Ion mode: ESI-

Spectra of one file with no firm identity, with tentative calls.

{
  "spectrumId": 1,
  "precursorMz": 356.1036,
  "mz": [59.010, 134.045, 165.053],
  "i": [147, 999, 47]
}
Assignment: Likely 5'-methylthioadenosine, CSCC1OC(n2cnc3c(N)ncnc32)C(O)C1O (C11H15N5O3S, [M+CH3COO]-).
Ranked candidates for C11H15N5O3S [M+CH3COO]-: 0.81 5'-methylthioadenosine, CSCC1OC(n2cnc3c(N)ncnc32)C(O)C1O; 0.19 something else
Fragment ions: m/z 165.053 C9H9O3- (loss of C4H9N5O2S)

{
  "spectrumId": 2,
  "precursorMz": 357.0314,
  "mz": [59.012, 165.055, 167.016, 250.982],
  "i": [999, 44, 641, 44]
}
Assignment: Small ions: 59.012 C2H3O2-. Ranked ion formulas (unconfirmed): C14H14ClN2O5S-, score 0.21. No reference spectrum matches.

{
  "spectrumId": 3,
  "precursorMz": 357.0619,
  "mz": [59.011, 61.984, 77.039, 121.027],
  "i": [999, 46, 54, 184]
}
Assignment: Best ion formula, uncertain: C18H13O8-. Much of the strong signal is not assigned to this ion.
